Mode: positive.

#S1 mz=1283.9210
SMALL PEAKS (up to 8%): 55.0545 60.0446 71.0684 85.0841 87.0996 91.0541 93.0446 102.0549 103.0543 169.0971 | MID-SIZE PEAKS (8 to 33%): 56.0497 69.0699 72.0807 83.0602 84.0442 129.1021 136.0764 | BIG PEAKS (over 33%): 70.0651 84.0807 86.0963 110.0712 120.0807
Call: Fragments with one fitting formula: 169.0971 C8H13N2O2+, 129.1021 C6H13N2O+, 120.0807 C8H10N+, 110.0712 C5H8N3+, 93.0446 C5H5N2+, 91.0541 C7H7+, 86.0963 C5H12N+, 84.0807 C5H10N+, 84.0442 C4H6NO+, 83.0602 C4H7N2+, 72.0807 C4H10N+, 70.0651 C4H8N+, 69.0699 C5H9+, 56.0497 C3H6N+, 55.0545 C4H7+. Possible markers: 120.0807 (phenylalanine immonium), 110.0712 (histidine immonium), 86.0963 (leucine or isoleucine immonium). No formula scored well. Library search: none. RT 4.7 min.

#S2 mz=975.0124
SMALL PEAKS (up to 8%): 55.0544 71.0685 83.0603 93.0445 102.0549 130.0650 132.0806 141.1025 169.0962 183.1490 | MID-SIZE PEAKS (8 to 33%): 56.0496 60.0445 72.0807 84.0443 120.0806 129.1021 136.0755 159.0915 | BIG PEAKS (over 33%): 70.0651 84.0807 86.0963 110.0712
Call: Fragments with one fitting formula: 159.0915 C10H11N2+, 136.0755 C8H10NO+, 130.0650 C9H8N+, 129.1021 C6H13N2O+, 120.0806 C8H10N+, 110.0712 C5H8N3+, 86.0963 C5H12N+, 84.0807 C5H10N+, 84.0443 C4H6NO+, 83.0603 C4H7N2+, 72.0807 C4H10N+, 70.0651 C4H8N+, 60.0445 C2H6NO+, 56.0496 C3H6N+. Possible markers: 110.0712 (histidine immonium), 86.0963 (leucine or isoleucine immonium), 84.0807 (lysine or pipecolate immonium). No formula scored well. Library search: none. RT 4.9 min.

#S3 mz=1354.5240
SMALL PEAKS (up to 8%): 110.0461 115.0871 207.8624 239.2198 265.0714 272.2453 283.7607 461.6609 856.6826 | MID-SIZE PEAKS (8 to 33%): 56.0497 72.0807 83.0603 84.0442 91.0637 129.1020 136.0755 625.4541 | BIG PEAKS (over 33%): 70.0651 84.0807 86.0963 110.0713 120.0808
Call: Fragments with one fitting formula: 136.0755 C8H10NO+, 129.1020 C6H13N2O+, 120.0808 C8H10N+, 110.0713 C5H8N3+, 86.0963 C5H12N+, 84.0807 C5H10N+, 84.0442 C4H6NO+, 83.0603 C4H7N2+, 72.0807 C4H10N+, 70.0651 C4H8N+, 56.0497 C3H6N+. Possible markers: 136.0755 (tyrosine immonium), 120.0808 (phenylalanine immonium), 110.0713 (histidine immonium). No formula scored well. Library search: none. RT 4.9 min.

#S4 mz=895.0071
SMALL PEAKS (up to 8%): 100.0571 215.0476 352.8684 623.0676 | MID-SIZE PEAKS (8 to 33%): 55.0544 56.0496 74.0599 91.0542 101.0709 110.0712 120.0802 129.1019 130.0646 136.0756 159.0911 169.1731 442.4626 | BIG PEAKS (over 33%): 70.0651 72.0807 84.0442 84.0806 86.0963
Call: Fragments with one fitting formula: 159.0911 C10H11N2+, 136.0756 C8H10NO+, 130.0646 C9H8N+, 129.1019 C6H13N2O+, 120.0802 C8H10N+, 110.0712 C5H8N3+, 101.0709 C4H9N2O+, 91.0542 C7H7+, 86.0963 C5H12N+, 84.0806 C5H10N+, 84.0442 C4H6NO+, 74.0599 C3H8NO+, 72.0807 C4H10N+, 70.0651 C4H8N+, 56.0496 C3H6N+, 55.0544 C4H7+. Possible markers: 136.0756 (tyrosine immonium), 120.0802 (phenylalanine immonium), 110.0712 (histidine immonium). No formula scored well. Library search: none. RT 5.0 min.

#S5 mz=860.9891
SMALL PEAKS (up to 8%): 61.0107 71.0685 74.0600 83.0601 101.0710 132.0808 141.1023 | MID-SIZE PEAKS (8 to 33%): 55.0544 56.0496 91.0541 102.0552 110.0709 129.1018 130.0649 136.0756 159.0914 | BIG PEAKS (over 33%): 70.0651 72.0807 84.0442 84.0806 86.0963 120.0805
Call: Fragments with one fitting formula: 159.0914 C10H11N2+, 141.1023 C7H13N2O+, 136.0756 C8H10NO+, 132.0808 C9H10N+, 130.0649 C9H8N+, 129.1018 C6H13N2O+, 120.0805 C8H10N+, 110.0709 C5H8N3+, 102.0552 C4H8NO2+, 101.0710 C4H9N2O+, 91.0541 C7H7+, 86.0963 C5H12N+, 84.0806 C5H10N+, 84.0442 C4H6NO+, 83.0601 C4H7N2+, 74.0600 C3H8NO+, 72.0807 C4H10N+, 70.0651 C4H8N+, 56.0496 C3H6N+, 55.0544 C4H7+. Possible markers: 159.0914 (tryptophan immonium), 136.0756 (tyrosine immonium), 120.0805 (phenylalanine immonium). No formula scored well. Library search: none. RT 5.1 min.

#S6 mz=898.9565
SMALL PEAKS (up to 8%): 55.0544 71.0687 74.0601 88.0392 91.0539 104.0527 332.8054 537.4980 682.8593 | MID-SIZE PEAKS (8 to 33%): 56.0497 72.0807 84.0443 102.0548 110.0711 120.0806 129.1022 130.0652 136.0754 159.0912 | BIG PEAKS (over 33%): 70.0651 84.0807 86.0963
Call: Fragments with one fitting formula: 159.0912 C10H11N2+, 136.0754 C8H10NO+, 130.0652 C9H8N+, 129.1022 C6H13N2O+, 120.0806 C8H10N+, 110.0711 C5H8N3+, 102.0548 C4H8NO2+, 91.0539 C7H7+, 88.0392 C3H6NO2+, 86.0963 C5H12N+, 84.0807 C5H10N+, 84.0443 C4H6NO+, 72.0807 C4H10N+, 70.0651 C4H8N+, 56.0497 C3H6N+, 55.0544 C4H7+. Possible markers: 136.0754 (tyrosine immonium), 120.0806 (phenylalanine immonium), 110.0711 (histidine immonium). No formula scored well. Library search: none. RT 5.1 min.

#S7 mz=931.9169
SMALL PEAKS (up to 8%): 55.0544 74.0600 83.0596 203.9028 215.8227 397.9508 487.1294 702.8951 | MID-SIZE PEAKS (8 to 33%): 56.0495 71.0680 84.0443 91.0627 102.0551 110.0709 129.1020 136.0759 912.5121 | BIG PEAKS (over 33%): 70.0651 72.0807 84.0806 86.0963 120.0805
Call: Fragments with one fitting formula: 136.0759 C8H10NO+, 129.1020 C6H13N2O+, 120.0805 C8H10N+, 110.0709 C5H8N3+, 102.0551 C4H8NO2+, 86.0963 C5H12N+, 84.0806 C5H10N+, 84.0443 C4H6NO+, 74.0600 C3H8NO+, 72.0807 C4H10N+, 70.0651 C4H8N+, 56.0495 C3H6N+, 55.0544 C4H7+. Possible markers: 120.0805 (phenylalanine immonium), 110.0709 (histidine immonium), 86.0963 (leucine or isoleucine immonium). No formula scored well. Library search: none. RT 5.2 min.

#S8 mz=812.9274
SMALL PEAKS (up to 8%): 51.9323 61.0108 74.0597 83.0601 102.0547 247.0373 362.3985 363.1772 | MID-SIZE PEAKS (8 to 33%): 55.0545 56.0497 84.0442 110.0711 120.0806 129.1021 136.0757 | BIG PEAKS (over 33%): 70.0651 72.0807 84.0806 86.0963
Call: Fragments with one fitting formula: 136.0757 C8H10NO+, 129.1021 C6H13N2O+, 120.0806 C8H10N+, 110.0711 C5H8N3+, 102.0547 C4H8NO2+, 86.0963 C5H12N+, 84.0806 C5H10N+, 84.0442 C4H6NO+, 83.0601 C4H7N2+, 74.0597 C3H8NO+, 72.0807 C4H10N+, 70.0651 C4H8N+, 56.0497 C3H6N+, 55.0545 C4H7+. Possible markers: 120.0806 (phenylalanine immonium), 110.0711 (histidine immonium), 86.0963 (leucine or isoleucine immonium). No formula scored well. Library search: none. RT 5.2 min.

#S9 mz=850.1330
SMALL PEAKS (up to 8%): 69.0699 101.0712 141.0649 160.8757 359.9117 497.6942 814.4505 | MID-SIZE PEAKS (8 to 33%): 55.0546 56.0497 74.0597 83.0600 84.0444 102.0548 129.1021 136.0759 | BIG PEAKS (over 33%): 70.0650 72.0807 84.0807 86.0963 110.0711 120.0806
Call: Fragments with one fitting formula: 136.0759 C8H10NO+, 129.1021 C6H13N2O+, 120.0806 C8H10N+, 110.0711 C5H8N3+, 102.0548 C4H8NO2+, 101.0712 C4H9N2O+, 86.0963 C5H12N+, 84.0807 C5H10N+, 84.0444 C4H6NO+, 83.0600 C4H7N2+, 74.0597 C3H8NO+, 72.0807 C4H10N+, 70.0650 C4H8N+, 69.0699 C5H9+, 56.0497 C3H6N+, 55.0546 C4H7+. Possible markers: 120.0806 (phenylalanine immonium), 110.0711 (histidine immonium), 86.0963 (leucine or isoleucine immonium). No formula scored well. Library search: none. RT 5.3 min.

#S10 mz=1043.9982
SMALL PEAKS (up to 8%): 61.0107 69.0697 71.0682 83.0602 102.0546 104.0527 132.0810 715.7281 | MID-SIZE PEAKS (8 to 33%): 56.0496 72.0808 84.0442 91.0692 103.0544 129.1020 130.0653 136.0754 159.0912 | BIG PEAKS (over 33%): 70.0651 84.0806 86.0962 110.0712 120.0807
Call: Fragments with one fitting formula: 159.0912 C10H11N2+, 136.0754 C8H10NO+, 132.0810 C9H10N+, 130.0653 C9H8N+, 129.1020 C6H13N2O+, 120.0807 C8H10N+, 110.0712 C5H8N3+, 103.0544 C8H7+, 102.0546 C4H8NO2+, 86.0962 C5H12N+, 84.0806 C5H10N+, 84.0442 C4H6NO+, 83.0602 C4H7N2+, 72.0808 C4H10N+, 70.0651 C4H8N+, 69.0697 C5H9+, 56.0496 C3H6N+. Possible markers: 120.0807 (phenylalanine immonium), 110.0712 (histidine immonium), 86.0962 (leucine or isoleucine immonium). No formula scored well. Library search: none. RT 5.6 min.

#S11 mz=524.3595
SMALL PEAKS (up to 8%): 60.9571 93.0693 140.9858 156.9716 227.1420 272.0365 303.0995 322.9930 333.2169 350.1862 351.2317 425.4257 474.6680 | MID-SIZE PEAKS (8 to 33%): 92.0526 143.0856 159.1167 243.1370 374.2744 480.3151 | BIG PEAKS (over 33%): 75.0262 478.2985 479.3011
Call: Neutral losses: C2H7N to 479.3011. Fragments with one fitting formula: 159.1167 C12H15+, 143.0856 C11H11+, 93.0693 C7H9+. No formula scored well. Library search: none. RT 6.0 min.

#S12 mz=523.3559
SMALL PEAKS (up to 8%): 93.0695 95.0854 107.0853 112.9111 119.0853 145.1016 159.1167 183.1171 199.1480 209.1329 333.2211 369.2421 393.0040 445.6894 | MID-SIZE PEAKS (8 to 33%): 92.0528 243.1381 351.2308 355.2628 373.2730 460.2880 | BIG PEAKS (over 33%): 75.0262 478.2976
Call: Neutral losses: C2H7N to 478.2976. Tentative formulas, best first: C29H51N2O4S+ 0.67. If C29H51N2O4S+: fragments: 478.2976 C27H44NO4S+, 460.2880 C27H42NO3S+, 373.2730 C24H37O3+, 355.2628 C24H35O2+, 351.2308 C16H35N2O4S+, 333.2211 C16H33N2O3S+, 243.1381 C16H19O2+, 209.1329 C16H17+, 199.1480 C15H19+, 159.1167 C12H15+, 145.1016 C11H13+, 95.0854 C7H11+, 93.0695 C7H9+, 92.0528 C3H10NS+, 75.0262 C3H7S+. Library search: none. RT 6.0 min.

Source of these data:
Organism: Mus musculus
MS platform: Q Exactive
Preparation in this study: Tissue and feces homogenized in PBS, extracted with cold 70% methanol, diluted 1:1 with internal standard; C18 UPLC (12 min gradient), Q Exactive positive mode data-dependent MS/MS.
Extract: 70% methanol
Genotype: Baat knockout
Material: cecum
Study: BAAT knockout mouse metabolome
Repository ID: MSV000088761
